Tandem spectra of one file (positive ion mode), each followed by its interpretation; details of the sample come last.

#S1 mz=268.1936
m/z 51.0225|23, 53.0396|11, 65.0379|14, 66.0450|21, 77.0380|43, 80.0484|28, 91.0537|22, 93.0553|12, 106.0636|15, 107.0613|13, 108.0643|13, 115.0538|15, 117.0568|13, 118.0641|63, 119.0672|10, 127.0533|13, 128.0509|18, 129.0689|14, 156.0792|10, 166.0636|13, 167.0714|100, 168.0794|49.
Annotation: Small ions: 108.0643 C3H10NO3+, 53.0396 C4H5+. No confident formula. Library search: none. RT 1.8 min.

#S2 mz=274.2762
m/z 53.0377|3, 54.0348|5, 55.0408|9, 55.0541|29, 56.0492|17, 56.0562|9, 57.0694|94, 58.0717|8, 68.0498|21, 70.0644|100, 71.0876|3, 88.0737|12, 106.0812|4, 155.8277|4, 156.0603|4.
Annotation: [M+H]+ of C16H35NO2; probably Lauryldiethanolamine, CCCCCCCCCCCCN(CCO)CCO or a near isomer. Class: Organonitrogen compounds. RT 1.9 min.
Possible structures for C16H35NO2 [M+H]+ (probability): Lauryldiethanolamine, CCCCCCCCCCCCN(CCO)CCO 0.83; other 0.17
Fragment ions: m/z 54.0348 C3H4N+; m/z 55.0541 C4H7+; m/z 56.0492 C3H6N+; m/z 57.0694 C4H9+; m/z 68.0498 C4H6N+; m/z 70.0644 C4H8N+

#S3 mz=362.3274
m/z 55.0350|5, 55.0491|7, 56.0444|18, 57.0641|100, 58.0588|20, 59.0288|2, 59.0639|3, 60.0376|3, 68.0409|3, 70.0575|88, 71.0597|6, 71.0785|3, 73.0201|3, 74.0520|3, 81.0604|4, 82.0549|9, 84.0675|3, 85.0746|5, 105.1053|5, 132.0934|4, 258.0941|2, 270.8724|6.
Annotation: Tentative composition C20H44NO4+. This scan alone may not settle the call. Some main peaks are unassigned, so the spectrum may be mixed. RT 2.0 min.

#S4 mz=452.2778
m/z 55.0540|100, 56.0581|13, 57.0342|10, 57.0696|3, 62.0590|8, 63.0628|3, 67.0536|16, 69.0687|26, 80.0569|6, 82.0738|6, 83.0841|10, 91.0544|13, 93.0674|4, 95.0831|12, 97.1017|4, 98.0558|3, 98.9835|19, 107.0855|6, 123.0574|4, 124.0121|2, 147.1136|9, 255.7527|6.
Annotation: Tentative composition C21H43NO7P+. Class: Glycerophospholipids. RT 2.1 min.
Fragment ions: m/z 55.0540 C4H7+; m/z 57.0342 C3H5O+; m/z 62.0590 C2H8NO+; m/z 67.0536 C5H7+; m/z 69.0687 C5H9+; m/z 83.0841 C6H11+; m/z 91.0544 C7H7+; m/z 98.9835 H4O4P+; m/z 107.0855 C8H11+

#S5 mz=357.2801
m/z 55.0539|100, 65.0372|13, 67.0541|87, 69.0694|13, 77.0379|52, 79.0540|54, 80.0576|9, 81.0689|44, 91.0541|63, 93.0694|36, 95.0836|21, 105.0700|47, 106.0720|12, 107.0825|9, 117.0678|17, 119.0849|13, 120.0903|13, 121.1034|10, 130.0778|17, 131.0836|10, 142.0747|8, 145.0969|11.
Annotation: Tentative composition C24H37O2+. RT 2.2 min.
Fragment ions: m/z 55.0539 C4H7+; m/z 65.0372 C5H5+; m/z 67.0541 C5H7+; m/z 69.0694 C5H9+; m/z 77.0379 C6H5+; m/z 79.0540 C6H7+; m/z 81.0689 C6H9+; m/z 91.0541 C7H7+; m/z 93.0694 C7H9+; m/z 95.0836 C7H11+; m/z 105.0700 C8H9+; m/z 119.0849 C9H11+; m/z 131.0836 C10H11+

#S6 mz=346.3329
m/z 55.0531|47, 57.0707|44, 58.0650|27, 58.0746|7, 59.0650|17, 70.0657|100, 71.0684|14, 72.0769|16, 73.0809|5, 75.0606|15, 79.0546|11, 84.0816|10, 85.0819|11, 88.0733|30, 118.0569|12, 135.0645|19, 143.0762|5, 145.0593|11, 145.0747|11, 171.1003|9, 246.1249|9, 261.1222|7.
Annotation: Likely formula C20H43NO3 ([M+H]+, ion C20H44NO3+). This scan alone may not settle the call. RT 2.2 min.
Fragment ions: m/z 55.0531 C4H7+; m/z 57.0707 C4H9+; m/z 58.0650 C3H8N+; m/z 70.0657 C4H8N+; m/z 79.0546 C6H7+; m/z 84.0816 C5H10N+

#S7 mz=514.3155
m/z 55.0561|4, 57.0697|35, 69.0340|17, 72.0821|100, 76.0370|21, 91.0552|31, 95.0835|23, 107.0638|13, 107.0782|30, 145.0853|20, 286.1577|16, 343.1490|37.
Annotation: Small ions: 72.0821 C4H10N+, 57.0697 C4H9+. No confident formula. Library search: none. RT 2.2 min.

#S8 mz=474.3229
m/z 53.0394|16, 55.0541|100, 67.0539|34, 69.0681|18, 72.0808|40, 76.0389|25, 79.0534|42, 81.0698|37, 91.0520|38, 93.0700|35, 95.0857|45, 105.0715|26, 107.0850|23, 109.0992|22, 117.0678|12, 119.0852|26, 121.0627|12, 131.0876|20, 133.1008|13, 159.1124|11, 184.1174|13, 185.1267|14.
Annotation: Small ions: 133.1008 C10H13+, 95.0857 C7H11+, 93.0700 C7H9+, 81.0698 C6H9+, 76.0389 C2H6NO2+, 72.0808 C4H10N+, 69.0681 C5H9+, 55.0541 C4H7+, 53.0394 C4H5+. No confident formula. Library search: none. RT 2.2 min.

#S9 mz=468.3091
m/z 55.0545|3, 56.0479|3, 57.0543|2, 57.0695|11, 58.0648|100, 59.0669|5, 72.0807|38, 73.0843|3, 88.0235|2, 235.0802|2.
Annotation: Small ions: 72.0807 C4H10N+, 58.0648 C3H8N+, 57.0695 C4H9+. No confident formula. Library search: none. RT 2.3 min.

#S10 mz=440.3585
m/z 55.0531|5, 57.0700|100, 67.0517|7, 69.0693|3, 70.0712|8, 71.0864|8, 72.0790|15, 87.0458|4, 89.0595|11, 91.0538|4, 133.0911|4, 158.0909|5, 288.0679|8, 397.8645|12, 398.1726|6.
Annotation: Likely formula C22H46O7 ([M+NH4]+, ion C22H50NO7+). Class: Organooxygen compounds. RT 2.3 min.
Possible structures for C22H46O7 [M+NH4]+ (probability): CCCCCCCCCCOCCOCCOCCOCCOCCOCCO 0.50; other 0.50
Fragment ions: m/z 55.0531 C4H7+; m/z 57.0700 C4H9+; m/z 71.0864 C5H11+; m/z 89.0595 C4H9O2+

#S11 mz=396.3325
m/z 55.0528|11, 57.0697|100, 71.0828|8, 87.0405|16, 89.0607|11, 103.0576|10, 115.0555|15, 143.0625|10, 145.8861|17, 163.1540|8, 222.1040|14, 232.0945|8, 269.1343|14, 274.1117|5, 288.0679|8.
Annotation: Likely formula C20H42O6 ([M+NH4]+, ion C20H46NO6+). Class: Organooxygen compounds. This scan alone may not settle the call. RT 2.4 min.
Possible structures for C20H42O6 [M+NH4]+ (probability): 2-[2-[2-[2-(2-decoxyethoxy)ethoxy]ethoxy]ethoxy]ethanol, CCCCCCCCCCOCCOCCOCCOCCOCCO 0.27; CCCCCCC(C)CCOCCOCCOCCOCCOCCO 0.04; other 0.69
Fragment ions: m/z 55.0528 C4H7+; m/z 57.0697 C4H9+; m/z 89.0607 C4H9O2+

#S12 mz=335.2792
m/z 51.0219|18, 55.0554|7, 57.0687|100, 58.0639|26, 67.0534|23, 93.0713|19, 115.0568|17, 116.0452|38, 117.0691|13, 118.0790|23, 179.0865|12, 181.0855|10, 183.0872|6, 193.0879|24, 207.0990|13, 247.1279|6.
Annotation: Likely formula C18H38O5 ([M+H]+, ion C18H39O5+). Class: Organooxygen compounds. This scan alone may not settle the call. RT 2.4 min.
Possible structures for C18H38O5 [M+H]+ (probability): 2-[2-[2-(2-decoxyethoxy)ethoxy]ethoxy]ethanol, CCCCCCCCCCOCCOCCOCCOCCO 0.42; 2-[2-[2-[2-(3-methylnonoxy)ethoxy]ethoxy]ethoxy]ethanol, CCCCCCC(C)CCOCCOCCOCCOCCO 0.05; other 0.53
Fragment ions: m/z 51.0219 C4H3+; m/z 55.0554 C4H7+; m/z 57.0687 C4H9+; m/z 67.0534 C5H7+; m/z 117.0691 C9H9+

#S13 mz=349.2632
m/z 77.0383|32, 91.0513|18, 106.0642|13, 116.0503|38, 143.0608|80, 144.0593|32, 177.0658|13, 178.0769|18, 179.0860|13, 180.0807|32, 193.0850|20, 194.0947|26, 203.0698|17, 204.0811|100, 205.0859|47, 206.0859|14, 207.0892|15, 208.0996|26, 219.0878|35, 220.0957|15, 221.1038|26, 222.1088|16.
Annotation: Likely formula C24H32N2 ([M+H]+, ion C24H33N2+). RT 2.4 min.
Fragment ions: m/z 77.0383 C6H5+; m/z 106.0642 C7H8N+; m/z 116.0503 C8H6N+; m/z 143.0608 C9H7N2+; m/z 179.0860 C14H11+; m/z 180.0807 C13H10N+; m/z 194.0947 C14H12N+

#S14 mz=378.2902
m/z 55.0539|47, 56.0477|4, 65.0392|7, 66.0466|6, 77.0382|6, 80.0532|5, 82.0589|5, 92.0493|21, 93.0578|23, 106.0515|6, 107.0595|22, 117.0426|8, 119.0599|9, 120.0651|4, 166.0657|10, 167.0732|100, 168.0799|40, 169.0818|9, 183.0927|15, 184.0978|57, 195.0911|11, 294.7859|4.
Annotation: Small ions: 92.0493 C6H6N+, 65.0392 C5H5+, 55.0539 C4H7+. Candidate ion formulas, none certain: C25H36N3+ (85% of fragment height). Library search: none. RT 2.4 min.

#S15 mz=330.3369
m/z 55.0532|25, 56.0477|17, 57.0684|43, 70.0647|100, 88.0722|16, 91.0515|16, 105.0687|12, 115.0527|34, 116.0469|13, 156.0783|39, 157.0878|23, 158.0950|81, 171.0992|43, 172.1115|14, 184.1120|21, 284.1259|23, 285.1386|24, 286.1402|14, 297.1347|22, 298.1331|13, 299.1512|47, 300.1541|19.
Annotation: Tentative composition C20H44NO2+. Some main peaks are unassigned, so the spectrum may be mixed. RT 2.5 min.

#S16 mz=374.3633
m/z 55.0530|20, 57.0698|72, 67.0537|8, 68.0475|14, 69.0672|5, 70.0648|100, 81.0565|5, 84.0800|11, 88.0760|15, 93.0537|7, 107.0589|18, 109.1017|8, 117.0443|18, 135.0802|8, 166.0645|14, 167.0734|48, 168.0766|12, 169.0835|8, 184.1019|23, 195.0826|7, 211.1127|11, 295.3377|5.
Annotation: Small ions: 109.1017 C8H13+, 93.0537 C3H9O3+, 88.0760 C4H10NO+, 84.0800 C5H10N+, 70.0648 C4H8N+, 57.0698 C4H9+, 55.0530 C4H7+. Commonly read as 70.0648 (proline immonium), though other structures fit. Candidate ion formulas, none certain: C22H48NO3+ (72% of fragment height). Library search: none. RT 2.5 min.

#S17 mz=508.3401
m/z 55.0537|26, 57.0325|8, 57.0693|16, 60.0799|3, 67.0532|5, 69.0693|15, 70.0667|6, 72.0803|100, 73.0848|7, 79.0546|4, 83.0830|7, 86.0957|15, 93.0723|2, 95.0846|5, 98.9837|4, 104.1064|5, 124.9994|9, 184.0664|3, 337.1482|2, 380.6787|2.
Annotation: Small ions: 86.0957 C5H12N+, 72.0803 C4H10N+, 69.0693 C5H9+, 57.0693 C4H9+, 57.0325 C3H5O+, 55.0537 C4H7+. Commonly read as 86.0957 (leucine or isoleucine immonium), though other structures fit. Candidate ion formulas, none certain: C25H51NO7P+ (76% of fragment height). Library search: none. RT 2.5 min.

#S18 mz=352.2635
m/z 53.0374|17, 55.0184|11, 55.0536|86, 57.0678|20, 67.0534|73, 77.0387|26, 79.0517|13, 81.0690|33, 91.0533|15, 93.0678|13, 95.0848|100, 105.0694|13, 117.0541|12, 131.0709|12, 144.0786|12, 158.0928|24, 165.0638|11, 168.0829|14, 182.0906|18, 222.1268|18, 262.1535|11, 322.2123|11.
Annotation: Small ions: 117.0541 C5H9O3+, 77.0387 C6H5+, 55.0536 C4H7+, 55.0184 C3H3O+. No confident formula. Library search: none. RT 2.6 min.

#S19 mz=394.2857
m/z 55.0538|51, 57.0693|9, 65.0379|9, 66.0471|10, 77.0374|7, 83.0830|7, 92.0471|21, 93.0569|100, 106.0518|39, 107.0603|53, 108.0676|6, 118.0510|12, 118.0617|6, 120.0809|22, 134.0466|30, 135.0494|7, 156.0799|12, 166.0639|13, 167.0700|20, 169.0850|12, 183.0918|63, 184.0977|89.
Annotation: Small ions: 120.0809 C8H10N+, 57.0693 C4H9+, 55.0538 C4H7+. Commonly read as 120.0809 (phenylalanine immonium), though other structures fit. No confident formula. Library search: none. RT 2.6 min.

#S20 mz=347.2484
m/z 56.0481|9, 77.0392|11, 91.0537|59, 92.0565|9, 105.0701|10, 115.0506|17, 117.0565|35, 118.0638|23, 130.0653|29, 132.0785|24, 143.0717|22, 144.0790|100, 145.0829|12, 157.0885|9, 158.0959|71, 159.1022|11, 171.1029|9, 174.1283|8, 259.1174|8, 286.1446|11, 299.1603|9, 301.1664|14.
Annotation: Tentative composition C24H31N2+. RT 2.7 min.
Possible structures for C24H30N2 [M+H]+ (probability): CC1=CC(C)(C)Nc2ccc(C3(C)CC(C)(C)Nc4ccccc43)cc21 0.16; other 0.84
Fragment ions: m/z 56.0481 C3H6N+; m/z 77.0392 C6H5+; m/z 91.0537 C7H7+; m/z 105.0701 C8H9+; m/z 118.0638 C8H8N+; m/z 130.0653 C9H8N+; m/z 144.0790 C10H10N+; m/z 158.0959 C11H12N+; m/z 174.1283 C12H16N+

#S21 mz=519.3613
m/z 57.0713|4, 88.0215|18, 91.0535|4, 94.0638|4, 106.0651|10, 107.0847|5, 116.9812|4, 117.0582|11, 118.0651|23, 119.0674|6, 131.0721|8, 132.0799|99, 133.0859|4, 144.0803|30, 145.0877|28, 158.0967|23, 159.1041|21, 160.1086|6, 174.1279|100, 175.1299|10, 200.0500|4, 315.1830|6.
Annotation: Small ions: 158.0967 C11H12N+, 118.0651 C8H8N+, 106.0651 C7H8N+. No confident formula. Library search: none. RT 2.7 min.

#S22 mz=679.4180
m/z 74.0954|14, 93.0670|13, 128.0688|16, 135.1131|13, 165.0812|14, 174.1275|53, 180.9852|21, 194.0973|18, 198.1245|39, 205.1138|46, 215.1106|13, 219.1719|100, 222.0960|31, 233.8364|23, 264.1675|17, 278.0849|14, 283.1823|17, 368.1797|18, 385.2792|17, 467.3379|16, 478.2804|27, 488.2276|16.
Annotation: Ion formula C39H60NaO8+; adduct and structure open. Another ion of the same compound would help confirm this. Some main peaks are unassigned, so the spectrum may be mixed. RT 2.8 min.

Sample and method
Source: Antarctic bacteria
MS platform: Agilent QTOF
Medium: CGA
Data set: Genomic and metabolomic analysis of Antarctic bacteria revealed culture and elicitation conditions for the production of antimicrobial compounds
Keywords: Metabolome, Antarctic, Bacteria
